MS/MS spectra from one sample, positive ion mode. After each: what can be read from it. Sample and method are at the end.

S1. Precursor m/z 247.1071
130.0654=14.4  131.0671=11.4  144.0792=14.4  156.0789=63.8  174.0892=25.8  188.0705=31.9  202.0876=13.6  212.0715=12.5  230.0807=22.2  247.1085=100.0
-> Losses from the precursor: NH3 to 230.0807. By mass alone: 144.0792 C10H10N+, 130.0654 C9H8N+. Observed at 94 s.

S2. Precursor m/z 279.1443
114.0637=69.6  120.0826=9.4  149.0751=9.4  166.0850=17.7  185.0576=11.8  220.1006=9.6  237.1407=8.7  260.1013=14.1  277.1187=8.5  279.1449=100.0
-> Ion formula probably C13H19N4O3+. This scan alone may not settle the call. Observed at 94 s.

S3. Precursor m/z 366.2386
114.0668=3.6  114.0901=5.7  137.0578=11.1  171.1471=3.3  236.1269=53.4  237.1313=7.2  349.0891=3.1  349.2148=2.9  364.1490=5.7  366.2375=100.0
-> C19H32N3O4+; most likely C19H31N3O4 as [M+H]+. No structure assigned. This scan alone may not settle the call. Observed at 95 s.
Chance of each structure for C19H31N3O4 [M+H]+: COc1cc(CCC(=O)NCCCNCCCCNC(C)=O)ccc1O (in silico) (14%); not listed (86%)
Fragment ions: m/z 366.2375 C19H32N3O4+ (precursor); m/z 236.1269 C13H18NO3+; m/z 137.0578 C6H7N3O+•; m/z 114.0901 C6H12NO+

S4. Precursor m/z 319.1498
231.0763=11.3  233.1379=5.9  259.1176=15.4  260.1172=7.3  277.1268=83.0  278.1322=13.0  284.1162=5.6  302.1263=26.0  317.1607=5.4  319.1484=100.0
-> Ion formula probably C14H19N6O3+. Observed at 95 s.
Fragment ions: m/z 319.1484 C14H19N6O3+ (precursor); m/z 277.1268 C13H17N4O3+ loss of CH2N2; m/z 259.1176 C13H15N4O2+ loss of CH4N2O; m/z 233.1379 C12H17N4O+ loss of C2H2N2O2; m/z 231.0763 C12H11N2O3+ loss of C2H8N4

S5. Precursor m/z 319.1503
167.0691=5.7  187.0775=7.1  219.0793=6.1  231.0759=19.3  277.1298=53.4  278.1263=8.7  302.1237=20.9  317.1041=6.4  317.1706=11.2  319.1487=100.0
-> Ion formula probably C14H19N6O3+. This scan alone may not settle the call. Observed at 96 s.
Fragment ions: m/z 319.1487 C14H19N6O3+ (precursor); m/z 302.1237 C14H16N5O3+ loss of NH3; m/z 277.1298 C13H17N4O3+ loss of CH2N2; m/z 231.0759 C12H11N2O3+ loss of C2H8N4; m/z 167.0691 C9H11O3+

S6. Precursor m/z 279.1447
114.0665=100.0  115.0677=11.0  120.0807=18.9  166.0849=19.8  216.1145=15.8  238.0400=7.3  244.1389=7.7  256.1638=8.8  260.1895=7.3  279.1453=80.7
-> Ion formula probably C13H19N4O3+. This scan alone may not settle the call. Observed at 97 s.
Fragment ions: m/z 279.1453 C13H19N4O3+ (precursor); m/z 166.0849 C9H12NO2+; m/z 120.0807 C8H10N+; m/z 114.0665 C4H8N3O+

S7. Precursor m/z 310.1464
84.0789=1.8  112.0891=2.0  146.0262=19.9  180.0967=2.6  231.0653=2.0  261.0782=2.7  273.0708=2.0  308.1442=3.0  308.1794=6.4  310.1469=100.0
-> C16H24NO3S+; most likely C16H23NO3S as [M+H]+. No structure assigned. Likely class: Carboxylic acids and derivatives. This scan alone may not settle the call. Observed at 99 s.
Chance of each structure for C16H23NO3S [M+H]+: CCC(C)(C)c1ccc(OCC2NC(C(=O)O)CS2)cc1 (15%); Cc1ccc(C(C)(C)C)c(OCC2NC(C(=O)O)CS2)c1 (4%); not listed (81%)
Fragment ions: m/z 310.1469 C16H24NO3S+ (precursor); m/z 180.0967 C11H16S+•; m/z 146.0262 C5H8NO2S+

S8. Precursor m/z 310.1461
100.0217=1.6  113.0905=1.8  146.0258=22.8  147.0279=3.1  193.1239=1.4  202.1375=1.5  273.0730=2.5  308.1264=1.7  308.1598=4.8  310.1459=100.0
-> C16H24NO3S+; most likely C16H23NO3S as [M+H]+. No structure assigned. Likely class: Carboxylic acids and derivatives. This scan alone may not settle the call. Observed at 100 s.
Chance of each structure for C16H23NO3S [M+H]+: CCC(C)(C)c1ccc(OCC2NC(C(=O)O)CS2)cc1 (13%); Cc1ccc(C(C)(C)C)c(OCC2NC(C(=O)O)CS2)c1 (3%); not listed (84%)
Fragment ions: m/z 310.1459 C16H24NO3S+ (precursor); m/z 146.0258 C5H8NO2S+; m/z 100.0217 C4H6NS+

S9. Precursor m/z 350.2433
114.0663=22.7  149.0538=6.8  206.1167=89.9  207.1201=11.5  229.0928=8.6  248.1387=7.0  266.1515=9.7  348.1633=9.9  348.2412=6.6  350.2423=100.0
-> Candidate ion formulas, none certain: C19H32N3O3+, score 0.13. Observed at 100 s.

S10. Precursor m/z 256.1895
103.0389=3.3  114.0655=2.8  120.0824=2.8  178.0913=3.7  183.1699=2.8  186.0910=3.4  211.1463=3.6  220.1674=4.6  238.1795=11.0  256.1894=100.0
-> Ion formula probably C14H26NO3+. Observed at 102 s.

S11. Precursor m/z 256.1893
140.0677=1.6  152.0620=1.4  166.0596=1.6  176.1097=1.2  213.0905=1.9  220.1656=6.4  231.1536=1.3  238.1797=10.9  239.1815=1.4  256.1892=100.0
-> Ion formula probably C14H26NO3+. Observed at 102 s.

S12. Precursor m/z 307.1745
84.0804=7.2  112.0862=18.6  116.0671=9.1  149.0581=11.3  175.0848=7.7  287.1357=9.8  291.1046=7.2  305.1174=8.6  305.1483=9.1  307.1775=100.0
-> By mass alone: 112.0862 C5H10N3+, 84.0804 C5H10N+. Observed at 103 s.

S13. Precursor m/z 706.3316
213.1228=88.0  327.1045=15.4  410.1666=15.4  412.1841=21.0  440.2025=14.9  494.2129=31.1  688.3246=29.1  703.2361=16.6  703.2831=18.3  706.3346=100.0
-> Candidate ion formulas, none certain: C41H49NNaO8+, score 0.27. Observed at 103 s.

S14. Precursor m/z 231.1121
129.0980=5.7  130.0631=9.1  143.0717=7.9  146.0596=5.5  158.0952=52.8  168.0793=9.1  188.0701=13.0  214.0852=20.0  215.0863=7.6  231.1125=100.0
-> Likely Tetrahydroharman-3-carboxylic acid, CC1NC(C(=O)O)Cc2c1[nH]c1ccccc21 (C13H14N2O2, [M+H]+). Likely class: Harmala alkaloids. This scan alone may not settle the call. Observed at 104 s.
Chance of each structure for C13H14N2O2 [M+H]+: Tetrahydroharman-3-carboxylic acid, CC1NC(C(=O)O)Cc2c1[nH]c1ccccc21 (80%); not listed (20%)
Fragment ions: m/z 231.1125 C13H15N2O2+ (precursor); m/z 214.0852 C13H12NO2+ loss of NH3; m/z 188.0701 C11H10NO2+ loss of C2H5N; m/z 168.0793 C12H10N+ loss of CH5NO2; m/z 158.0952 C11H12N+ loss of C2H3NO2; m/z 146.0596 C9H8NO+ loss of C4H7NO; m/z 143.0717 C10H9N+•

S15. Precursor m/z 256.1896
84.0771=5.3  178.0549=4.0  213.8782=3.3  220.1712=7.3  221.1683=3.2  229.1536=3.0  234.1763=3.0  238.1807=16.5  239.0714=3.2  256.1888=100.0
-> Ion formula probably C14H26NO3+. Observed at 104 s.

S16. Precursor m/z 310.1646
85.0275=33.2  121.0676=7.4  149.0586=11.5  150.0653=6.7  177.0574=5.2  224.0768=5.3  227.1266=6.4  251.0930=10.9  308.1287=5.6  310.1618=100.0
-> Ion formula probably C16H24NO5+. Observed at 106 s.

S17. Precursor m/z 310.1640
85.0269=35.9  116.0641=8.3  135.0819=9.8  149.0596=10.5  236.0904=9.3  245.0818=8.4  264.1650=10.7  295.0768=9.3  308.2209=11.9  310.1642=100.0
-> Ion formula probably C16H24NO5+. This scan alone may not settle the call. Observed at 107 s.

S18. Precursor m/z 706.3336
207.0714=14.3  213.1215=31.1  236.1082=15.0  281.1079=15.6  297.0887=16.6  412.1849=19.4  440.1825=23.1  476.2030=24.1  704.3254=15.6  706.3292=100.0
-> Not annotated. Observed at 107 s.

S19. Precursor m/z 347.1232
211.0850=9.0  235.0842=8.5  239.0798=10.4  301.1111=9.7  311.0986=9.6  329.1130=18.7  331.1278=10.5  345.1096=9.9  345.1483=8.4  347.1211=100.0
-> Ion formula probably C17H19N2O6+. Observed at 108 s.

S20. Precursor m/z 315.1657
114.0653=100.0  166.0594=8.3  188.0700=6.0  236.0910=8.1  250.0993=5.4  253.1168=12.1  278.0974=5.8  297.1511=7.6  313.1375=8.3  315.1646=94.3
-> Candidate ion formulas, none certain: C13H23N4O5+, score 0.67. Top candidate: [M+H]+ of C13H22N4O5. If C13H23N4O5+: fragments: 253.1168 C12H17N2O4+, 236.0910 C12H14NO4+, 188.0700 C11H10NO2+, 166.0594 C7H8N3O2+, 114.0653 C4H8N3O+. Observed at 110 s.

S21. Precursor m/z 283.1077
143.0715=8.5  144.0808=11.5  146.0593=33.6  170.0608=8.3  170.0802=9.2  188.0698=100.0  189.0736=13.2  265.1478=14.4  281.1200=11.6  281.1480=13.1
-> C16H15N2O3+; most likely C16H14N2O3 as [M+H]+. No structure assigned. Observed at 111 s.
Fragment ions: m/z 188.0698 C11H10NO2+ loss of C5H5NO; m/z 146.0593 C9H8NO+; m/z 144.0808 C10H10N+

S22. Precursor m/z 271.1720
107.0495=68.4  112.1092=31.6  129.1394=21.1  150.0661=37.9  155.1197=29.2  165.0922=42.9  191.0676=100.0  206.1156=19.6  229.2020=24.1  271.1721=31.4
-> No annotation. Observed at 113 s.

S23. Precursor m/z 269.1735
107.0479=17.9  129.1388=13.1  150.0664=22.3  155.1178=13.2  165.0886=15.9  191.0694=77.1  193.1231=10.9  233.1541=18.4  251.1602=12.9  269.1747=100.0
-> C15H25O4+; most likely C15H24O4 as [M+H]+. No structure assigned. Observed at 115 s.

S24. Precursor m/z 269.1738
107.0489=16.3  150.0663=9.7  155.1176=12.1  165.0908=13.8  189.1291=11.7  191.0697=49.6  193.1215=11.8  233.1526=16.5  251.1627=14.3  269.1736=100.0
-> C15H25O4+; most likely C15H24O4 as [M+H]+. No structure assigned. Observed at 116 s.
Fragment ions: m/z 269.1736 C15H25O4+ (precursor); m/z 251.1627 C15H23O3+ loss of H2O; m/z 233.1526 C15H21O2+ loss of 2 H2O; m/z 193.1215 C12H17O2+ loss of C3H8O2; m/z 165.0908 C10H13O2+; m/z 150.0663 C9H10O2+•; m/z 107.0489 C7H7O+

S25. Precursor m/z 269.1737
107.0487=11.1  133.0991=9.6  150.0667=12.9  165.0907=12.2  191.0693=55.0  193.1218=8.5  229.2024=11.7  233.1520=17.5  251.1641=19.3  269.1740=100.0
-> C15H25O4+; most likely C15H24O4 as [M+H]+. No structure assigned. Observed at 117 s.

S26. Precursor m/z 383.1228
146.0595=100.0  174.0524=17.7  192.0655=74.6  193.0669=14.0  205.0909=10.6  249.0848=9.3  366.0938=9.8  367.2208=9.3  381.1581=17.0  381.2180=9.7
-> Ion formula probably C20H19N2O6+. Observed at 120 s.
Fragment ions: m/z 366.0938 C20H16NO6+ loss of NH3; m/z 249.0848 C12H13N2O4+; m/z 192.0655 C10H10NO3+; m/z 146.0595 C9H8NO+

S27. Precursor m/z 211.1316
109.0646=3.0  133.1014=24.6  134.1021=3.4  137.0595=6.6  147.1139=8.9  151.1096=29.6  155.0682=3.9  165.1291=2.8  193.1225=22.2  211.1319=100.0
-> Ion formula C12H19O3+; adduct and structure open. This scan alone may not settle the call. Observed at 121 s.
Fragment ions: m/z 211.1319 C12H19O3+ (precursor); m/z 193.1225 C12H17O2+ loss of H2O; m/z 137.0595 C8H9O2+ loss of C4H10O; m/z 133.1014 C10H13+ loss of C2H6O3; m/z 109.0646 C7H9O+

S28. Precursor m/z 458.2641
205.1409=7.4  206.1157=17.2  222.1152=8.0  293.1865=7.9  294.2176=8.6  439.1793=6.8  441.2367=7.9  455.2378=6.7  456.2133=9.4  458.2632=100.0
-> Ion formula probably C25H36N3O5+. Observed at 123 s.

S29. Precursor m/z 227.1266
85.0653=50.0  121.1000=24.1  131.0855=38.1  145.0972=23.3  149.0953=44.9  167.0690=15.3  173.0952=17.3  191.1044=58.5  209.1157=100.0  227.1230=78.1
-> Losses from the precursor: H2O to 209.1157, 2 H2O to 191.1044, 3 H2O to 173.0952. By mass alone: 121.1000 C9H13+, 85.0653 C5H9O+. Observed at 124 s.

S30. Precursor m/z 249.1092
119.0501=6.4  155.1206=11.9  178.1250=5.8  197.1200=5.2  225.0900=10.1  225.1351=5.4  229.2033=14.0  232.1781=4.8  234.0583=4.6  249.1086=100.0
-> Ion formula C12H18NaO4+; adduct and structure open. Another ion of the same compound would help confirm this. Observed at 124 s.

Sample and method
Organism: Mus musculus
MS platform: maXis
Study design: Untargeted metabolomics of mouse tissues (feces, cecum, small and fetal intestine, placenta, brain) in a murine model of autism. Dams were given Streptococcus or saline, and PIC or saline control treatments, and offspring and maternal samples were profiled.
Treatment: Streptococcus with saline
Material: feces
Project: CalTech murine model autism study
Tags: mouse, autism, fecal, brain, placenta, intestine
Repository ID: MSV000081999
